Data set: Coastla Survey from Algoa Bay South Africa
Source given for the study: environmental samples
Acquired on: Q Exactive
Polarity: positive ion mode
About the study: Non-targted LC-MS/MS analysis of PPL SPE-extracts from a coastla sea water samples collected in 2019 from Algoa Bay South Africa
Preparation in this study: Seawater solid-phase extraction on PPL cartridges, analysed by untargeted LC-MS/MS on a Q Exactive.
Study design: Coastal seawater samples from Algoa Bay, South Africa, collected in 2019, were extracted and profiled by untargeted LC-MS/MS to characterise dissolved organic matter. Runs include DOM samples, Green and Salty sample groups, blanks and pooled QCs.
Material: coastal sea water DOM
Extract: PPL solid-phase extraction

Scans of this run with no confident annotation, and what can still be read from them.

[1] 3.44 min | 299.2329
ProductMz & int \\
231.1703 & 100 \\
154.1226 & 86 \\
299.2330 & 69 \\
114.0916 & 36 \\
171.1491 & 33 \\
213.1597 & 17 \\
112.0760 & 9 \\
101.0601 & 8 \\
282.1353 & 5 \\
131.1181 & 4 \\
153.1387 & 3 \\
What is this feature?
Likely formula C16H30N2O3 ([M+H]+, ion C16H31N2O3+). Estimated probability 0.72.
Peak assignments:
101.0601: C5H9O2+
112.0760: C6H10NO+
114.0916: C6H12NO+
154.1226: C9H16NO+
171.1491: C9H19N2O+
213.1597: C11H21N2O2+ loss of C5H10O
231.1703: C11H23N2O3+ loss of C5H8
299.2330: C16H31N2O3+ (precursor)

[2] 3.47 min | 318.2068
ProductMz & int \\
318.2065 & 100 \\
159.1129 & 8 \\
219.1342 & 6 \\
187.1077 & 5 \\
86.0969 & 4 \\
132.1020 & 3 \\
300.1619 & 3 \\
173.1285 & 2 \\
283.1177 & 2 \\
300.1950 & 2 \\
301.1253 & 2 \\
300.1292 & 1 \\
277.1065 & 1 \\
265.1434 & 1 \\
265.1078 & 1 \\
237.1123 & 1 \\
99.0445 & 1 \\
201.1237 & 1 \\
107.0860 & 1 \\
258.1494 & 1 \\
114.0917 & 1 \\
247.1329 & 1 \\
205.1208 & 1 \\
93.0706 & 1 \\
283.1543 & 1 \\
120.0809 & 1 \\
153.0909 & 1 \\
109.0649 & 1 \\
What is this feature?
By mass alone: 132.1020 C6H14NO2+, 120.0809 C8H10N+, 114.0917 C6H12NO+, 109.0649 C7H9O+, 107.0860 C8H11+, 99.0445 C5H7O2+, 93.0706 C7H9+, 86.0969 C5H12N+. Often a marker: 86.0969 (leucine or isoleucine immonium); isomers are possible.

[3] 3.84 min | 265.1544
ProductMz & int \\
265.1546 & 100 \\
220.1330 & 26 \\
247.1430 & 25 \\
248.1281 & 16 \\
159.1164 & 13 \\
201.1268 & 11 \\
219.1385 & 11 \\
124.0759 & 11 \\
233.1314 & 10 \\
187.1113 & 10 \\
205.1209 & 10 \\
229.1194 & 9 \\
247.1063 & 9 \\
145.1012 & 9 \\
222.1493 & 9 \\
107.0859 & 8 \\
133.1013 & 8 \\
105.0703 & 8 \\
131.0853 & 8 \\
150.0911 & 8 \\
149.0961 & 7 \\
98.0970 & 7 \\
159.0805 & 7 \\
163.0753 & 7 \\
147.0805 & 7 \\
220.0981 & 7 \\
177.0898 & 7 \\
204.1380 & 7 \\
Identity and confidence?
Ion formula probably C14H21N2O3+. Estimated probability 0.83.
Peak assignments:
98.0970: C6H12N+
105.0703: C8H9+
107.0859: C8H11+
124.0759: C7H10NO+
131.0853: C10H11+
147.0805: C10H11O+
149.0961: C10H13O+
150.0911: C9H12NO+
159.0805: C11H11O+
159.1164: C12H15+
163.0753: C10H11O2+
187.1113: C13H15O+ loss of CH6N2O2
204.1380: C13H18NO+ loss of CH3NO2
220.0981: C12H14NO3+ loss of C2H7N
220.1330: C13H18NO2+ loss of CH3NO
222.1493: C13H20NO2+ loss of HNCO
248.1281: C14H18NO3+ loss of NH3
265.1546: C14H21N2O3+ (precursor)

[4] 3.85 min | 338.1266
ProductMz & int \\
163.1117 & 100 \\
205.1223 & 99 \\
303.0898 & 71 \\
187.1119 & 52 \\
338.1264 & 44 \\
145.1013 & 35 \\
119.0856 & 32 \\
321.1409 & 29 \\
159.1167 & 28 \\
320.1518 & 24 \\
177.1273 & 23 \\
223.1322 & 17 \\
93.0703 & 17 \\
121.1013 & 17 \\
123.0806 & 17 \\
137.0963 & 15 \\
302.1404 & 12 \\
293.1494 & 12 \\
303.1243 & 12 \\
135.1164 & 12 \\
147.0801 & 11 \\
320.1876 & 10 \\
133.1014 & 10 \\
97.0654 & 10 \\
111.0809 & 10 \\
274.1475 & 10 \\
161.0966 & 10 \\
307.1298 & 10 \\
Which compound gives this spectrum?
Formula candidates: C16H21ClN3O3+, score 0.45. Neutral losses: H2O + NH3 to 303.0898. By mass alone: 163.1117 C11H15O+, 159.1167 C12H15+, 137.0963 C9H13O+, 123.0806 C8H11O+, 119.0856 C9H11+, 111.0809 C7H11O+, 97.0654 C6H9O+, 93.0703 C7H9+.

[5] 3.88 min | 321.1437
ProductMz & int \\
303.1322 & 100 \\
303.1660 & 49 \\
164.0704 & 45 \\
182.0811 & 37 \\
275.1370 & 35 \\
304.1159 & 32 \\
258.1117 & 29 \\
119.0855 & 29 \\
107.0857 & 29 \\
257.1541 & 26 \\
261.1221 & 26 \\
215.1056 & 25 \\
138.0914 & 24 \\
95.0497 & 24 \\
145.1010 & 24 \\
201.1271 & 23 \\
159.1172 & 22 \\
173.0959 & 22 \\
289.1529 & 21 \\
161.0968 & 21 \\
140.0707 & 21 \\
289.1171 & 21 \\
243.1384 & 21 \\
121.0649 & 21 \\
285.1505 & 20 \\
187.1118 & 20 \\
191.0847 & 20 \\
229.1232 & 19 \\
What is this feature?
By mass alone: 159.1172 C12H15+, 140.0707 C7H10NO2+, 138.0914 C8H12NO+, 121.0649 C8H9O+, 119.0855 C9H11+, 107.0857 C8H11+, 95.0497 C6H7O+.

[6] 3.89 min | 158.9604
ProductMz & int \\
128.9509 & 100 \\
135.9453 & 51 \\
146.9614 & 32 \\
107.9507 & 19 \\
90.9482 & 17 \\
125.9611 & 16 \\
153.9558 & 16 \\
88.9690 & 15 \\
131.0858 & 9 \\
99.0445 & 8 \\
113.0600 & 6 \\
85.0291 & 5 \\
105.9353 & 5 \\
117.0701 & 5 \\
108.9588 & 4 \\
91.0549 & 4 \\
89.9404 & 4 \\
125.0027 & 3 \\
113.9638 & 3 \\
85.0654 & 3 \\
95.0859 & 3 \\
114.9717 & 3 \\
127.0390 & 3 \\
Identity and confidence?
Likely inorganic or metal-containing ion. Estimated probability 0.80.

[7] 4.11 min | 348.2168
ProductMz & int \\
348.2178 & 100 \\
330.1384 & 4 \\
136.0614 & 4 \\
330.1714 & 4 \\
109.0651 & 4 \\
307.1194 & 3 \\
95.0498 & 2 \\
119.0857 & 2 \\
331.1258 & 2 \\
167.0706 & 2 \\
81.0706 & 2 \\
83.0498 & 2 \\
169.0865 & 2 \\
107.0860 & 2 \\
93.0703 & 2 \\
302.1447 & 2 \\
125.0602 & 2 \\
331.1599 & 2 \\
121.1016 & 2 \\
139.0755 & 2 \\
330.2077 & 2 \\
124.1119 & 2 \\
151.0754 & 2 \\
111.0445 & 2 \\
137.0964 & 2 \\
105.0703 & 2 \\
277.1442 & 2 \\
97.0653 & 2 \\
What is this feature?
Ion formula probably C20H30NO4+. Estimated probability 0.84.
Peak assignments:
81.0706: C6H9+
83.0498: C5H7O+
93.0703: C7H9+
95.0498: C6H7O+
97.0653: C6H9O+
105.0703: C8H9+
107.0860: C8H11+
109.0651: C7H9O+
111.0445: C6H7O2+
119.0857: C9H11+
125.0602: C7H9O2+
137.0964: C9H13O+
139.0755: C8H11O2+
151.0754: C9H11O2+
167.0706: C9H11O3+
169.0865: C9H13O3+
277.1442: C16H21O4+ loss of C4H9N
330.2077: C20H28NO3+ loss of H2O
348.2178: C20H30NO4+ (precursor)

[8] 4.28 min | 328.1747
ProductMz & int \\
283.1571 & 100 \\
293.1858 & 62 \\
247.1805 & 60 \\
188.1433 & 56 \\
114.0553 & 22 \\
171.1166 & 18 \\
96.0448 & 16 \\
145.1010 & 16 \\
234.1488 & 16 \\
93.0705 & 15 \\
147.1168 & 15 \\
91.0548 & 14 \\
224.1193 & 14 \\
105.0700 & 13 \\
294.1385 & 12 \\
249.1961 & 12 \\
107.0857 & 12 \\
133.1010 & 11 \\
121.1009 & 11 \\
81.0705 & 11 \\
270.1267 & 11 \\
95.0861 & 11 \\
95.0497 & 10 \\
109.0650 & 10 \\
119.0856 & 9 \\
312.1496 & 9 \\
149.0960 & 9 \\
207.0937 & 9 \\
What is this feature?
By mass alone: 149.0960 C10H13O+, 147.1168 C11H15+, 119.0856 C9H11+, 114.0553 C5H8NO2+, 109.0650 C7H9O+, 107.0857 C8H11+, 105.0700 C8H9+, 96.0448 C5H6NO+, 95.0861 C7H11+, 95.0497 C6H7O+, 93.0705 C7H9+, 91.0548 C7H7+, 81.0705 C6H9+.

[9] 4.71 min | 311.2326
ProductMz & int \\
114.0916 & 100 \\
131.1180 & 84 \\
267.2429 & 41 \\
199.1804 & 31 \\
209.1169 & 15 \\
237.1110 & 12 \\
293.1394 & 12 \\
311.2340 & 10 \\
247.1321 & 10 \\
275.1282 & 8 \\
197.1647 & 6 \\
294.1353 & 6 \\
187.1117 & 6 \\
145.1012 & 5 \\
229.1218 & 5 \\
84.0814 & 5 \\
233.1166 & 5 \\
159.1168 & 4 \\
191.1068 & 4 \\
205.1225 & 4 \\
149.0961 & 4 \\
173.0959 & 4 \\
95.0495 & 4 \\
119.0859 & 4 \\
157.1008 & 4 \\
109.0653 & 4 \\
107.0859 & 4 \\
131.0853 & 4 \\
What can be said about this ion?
Formula candidates: C17H31N2O3+, score 0.67. If right, neutral C17H30N2O3, [M+H]+. Assuming C17H31N2O3+: assigned ions: 267.2429 C16H31N2O+, 209.1169 C12H17O3+, 199.1804 C11H23N2O+, 197.1647 C11H21N2O+, 159.1168 C12H15+, 157.1008 C12H13+, 149.0961 C10H13O+, 131.1180 C6H15N2O+, 119.0859 C9H11+, 114.0916 C6H12NO+, 109.0653 C7H9O+, 95.0495 C6H7O+, 84.0814 C5H10N+. Neutral losses: CO2 to 267.2429.

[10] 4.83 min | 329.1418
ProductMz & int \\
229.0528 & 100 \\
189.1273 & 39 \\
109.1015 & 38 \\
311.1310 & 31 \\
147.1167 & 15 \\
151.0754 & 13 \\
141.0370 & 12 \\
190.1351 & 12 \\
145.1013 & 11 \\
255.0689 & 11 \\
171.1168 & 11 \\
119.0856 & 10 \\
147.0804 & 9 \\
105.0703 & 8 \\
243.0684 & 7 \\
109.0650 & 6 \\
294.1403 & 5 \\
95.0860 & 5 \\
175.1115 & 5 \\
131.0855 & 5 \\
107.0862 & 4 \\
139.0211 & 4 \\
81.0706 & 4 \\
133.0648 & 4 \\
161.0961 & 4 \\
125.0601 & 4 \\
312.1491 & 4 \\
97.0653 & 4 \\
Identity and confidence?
Formula candidates: C16H25O5S+, score 0.85; C19H22ClN2O+, score 0.14. If right, neutral C16H24O5S, [M+H]+. Assuming C16H25O5S+: main product ions: 311.1310 C16H23O4S+, 255.0689 C12H15O4S+, 243.0684 C11H15O4S+, 229.0528 C10H13O4S+, 189.1273 C13H17O+, 175.1115 C12H15O+, 171.1168 C13H15+, 161.0961 C11H13O+, 151.0754 C9H11O2+, 147.1167 C11H15+, 147.0804 C10H11O+, 141.0370 C7H9OS+, 139.0211 C7H7OS+, 133.0648 C9H9O+, 131.0855 C10H11+, 119.0856 C9H11+, 109.1015 C8H13+, 109.0650 C7H9O+, 107.0862 C8H11+, 105.0703 C8H9+, 95.0860 C7H11+, 81.0706 C6H9+. Neutral losses: H2O to 311.1310.

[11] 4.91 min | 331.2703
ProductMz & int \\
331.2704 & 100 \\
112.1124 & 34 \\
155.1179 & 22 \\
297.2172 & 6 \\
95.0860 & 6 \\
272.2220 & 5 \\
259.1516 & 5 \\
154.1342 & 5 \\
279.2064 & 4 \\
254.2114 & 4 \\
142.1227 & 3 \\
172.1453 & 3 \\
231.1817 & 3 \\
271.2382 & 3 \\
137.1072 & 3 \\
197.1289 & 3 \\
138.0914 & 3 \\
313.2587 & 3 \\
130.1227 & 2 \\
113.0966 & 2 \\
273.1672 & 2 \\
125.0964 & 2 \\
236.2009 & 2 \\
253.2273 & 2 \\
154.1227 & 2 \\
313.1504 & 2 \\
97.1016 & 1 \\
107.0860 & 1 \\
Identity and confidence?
Formula candidates: C16H35N4O3+, score 0.84. If right, neutral C16H34N4O3, [M+H]+. Assuming C16H35N4O3+: main product ions: 272.2220 C15H30NO3+, 271.2382 C15H31N2O2+, 254.2114 C15H28NO2+, 253.2273 C15H29N2O+, 236.2009 C15H26NO+, 231.1817 C10H23N4O2+, 172.1453 C8H18N3O+, 155.1179 C8H15N2O+, 154.1342 C8H16N3+, 154.1227 C9H16NO+, 142.1227 C8H16NO+, 138.0914 C8H12NO+, 137.1072 C8H13N2+, 130.1227 C7H16NO+, 125.0964 C8H13O+, 113.0966 C7H13O+, 112.1124 C7H14N+, 107.0860 C8H11+, 97.1016 C7H13+, 95.0860 C7H11+.

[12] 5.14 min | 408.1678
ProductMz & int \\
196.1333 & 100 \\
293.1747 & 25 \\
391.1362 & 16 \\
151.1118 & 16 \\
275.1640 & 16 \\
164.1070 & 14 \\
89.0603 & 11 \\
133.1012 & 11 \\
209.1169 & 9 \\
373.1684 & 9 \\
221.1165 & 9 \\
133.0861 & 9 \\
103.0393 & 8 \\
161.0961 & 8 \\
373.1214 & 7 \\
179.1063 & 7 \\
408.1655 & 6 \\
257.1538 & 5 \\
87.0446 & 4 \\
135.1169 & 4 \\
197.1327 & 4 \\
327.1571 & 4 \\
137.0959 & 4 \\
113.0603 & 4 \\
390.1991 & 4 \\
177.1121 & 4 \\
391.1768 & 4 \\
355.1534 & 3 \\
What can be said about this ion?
By mass alone: 164.1070 C10H14NO+, 161.0961 C11H13O+, 151.1118 C10H15O+, 103.0393 C4H7O3+, 89.0603 C4H9O2+.

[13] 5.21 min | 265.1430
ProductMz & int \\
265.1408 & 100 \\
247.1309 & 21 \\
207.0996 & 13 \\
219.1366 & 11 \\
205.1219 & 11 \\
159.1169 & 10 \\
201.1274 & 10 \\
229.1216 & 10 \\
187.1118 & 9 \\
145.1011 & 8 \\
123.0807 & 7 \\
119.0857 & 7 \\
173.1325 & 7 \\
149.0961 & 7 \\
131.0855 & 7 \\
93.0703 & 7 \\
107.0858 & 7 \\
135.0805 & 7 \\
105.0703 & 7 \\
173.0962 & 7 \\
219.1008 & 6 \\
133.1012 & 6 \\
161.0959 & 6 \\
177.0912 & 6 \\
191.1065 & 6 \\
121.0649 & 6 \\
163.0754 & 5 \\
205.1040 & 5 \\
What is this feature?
Neutral losses: 2 H2O to 229.1216, C2H4O2 to 205.1219, CH2O2 + H2O to 201.1274, C6H10O4 to 119.0857. By mass alone: 173.1325 C13H17+, 159.1169 C12H15+, 149.0961 C10H13O+, 135.0805 C9H11O+, 131.0855 C10H11+, 123.0807 C8H11O+, 121.0649 C8H9O+, 119.0857 C9H11+, 107.0858 C8H11+, 105.0703 C8H9+, 93.0703 C7H9+.

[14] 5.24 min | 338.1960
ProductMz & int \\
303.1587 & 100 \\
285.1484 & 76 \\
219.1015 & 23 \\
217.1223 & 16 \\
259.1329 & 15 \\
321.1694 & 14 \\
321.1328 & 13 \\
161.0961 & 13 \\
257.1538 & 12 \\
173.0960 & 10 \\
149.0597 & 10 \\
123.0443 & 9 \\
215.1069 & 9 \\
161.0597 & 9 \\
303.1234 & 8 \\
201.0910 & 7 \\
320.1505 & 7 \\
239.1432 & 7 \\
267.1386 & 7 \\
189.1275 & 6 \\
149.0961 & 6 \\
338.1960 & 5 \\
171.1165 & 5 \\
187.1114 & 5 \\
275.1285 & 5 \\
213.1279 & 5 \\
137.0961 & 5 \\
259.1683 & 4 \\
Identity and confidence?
Ion formula probably C18H28NO5+. Another ion of the same compound would help confirm this. Estimated probability 0.83.
Peak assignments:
123.0443: C7H7O2+
137.0961: C9H13O+
149.0597: C9H9O2+
149.0961: C10H13O+
161.0597: C10H9O2+
161.0961: C11H13O+
171.1165: C13H15+
173.0960: C12H13O+
187.1114: C13H15O+
189.1275: C13H17O+
213.1279: C15H17O+
217.1223: C14H17O2+
219.1015: C13H15O3+
239.1432: C17H19O+ loss of CH9NO4
257.1538: C17H21O2+ loss of CH7NO3
259.1329: C16H19O3+ loss of C2H9NO2
267.1386: C18H19O2+ loss of H9NO3
275.1285: C16H19O4+ loss of C2H9NO
285.1484: C18H21O3+ loss of 2 H2O + NH3
321.1694: C18H25O5+ loss of NH3
338.1960: C18H28NO5+ (precursor)

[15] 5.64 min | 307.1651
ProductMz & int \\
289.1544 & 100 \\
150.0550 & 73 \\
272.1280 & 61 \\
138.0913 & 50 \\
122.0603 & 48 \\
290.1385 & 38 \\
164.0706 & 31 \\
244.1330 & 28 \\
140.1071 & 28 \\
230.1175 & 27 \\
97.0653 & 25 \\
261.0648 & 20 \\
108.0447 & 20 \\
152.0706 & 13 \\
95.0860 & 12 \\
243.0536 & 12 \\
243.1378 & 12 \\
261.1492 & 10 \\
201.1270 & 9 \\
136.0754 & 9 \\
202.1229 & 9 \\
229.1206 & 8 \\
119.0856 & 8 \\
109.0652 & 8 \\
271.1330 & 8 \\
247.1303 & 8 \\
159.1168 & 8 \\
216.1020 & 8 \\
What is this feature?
Ion formula C16H23N2O4+; adduct and structure open. Estimated probability 0.98.
Peak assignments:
95.0860: C7H11+
97.0653: C6H9O+
108.0447: C6H6NO+
109.0652: C7H9O+
119.0856: C9H11+
122.0603: C7H8NO+
136.0754: C8H10NO+
138.0913: C8H12NO+
140.1071: C8H14NO+
150.0550: C8H8NO2+
152.0706: C8H10NO2+
159.1168: C12H15+
164.0706: C9H10NO2+
201.1270: C14H17O+
202.1229: C13H16NO+
216.1020: C13H14NO2+ loss of C3H9NO2
230.1175: C14H16NO2+ loss of C2H7NO2
244.1330: C15H18NO2+ loss of CH5NO2
272.1280: C16H18NO3+ loss of H2O + NH3
290.1385: C16H20NO4+ loss of NH3
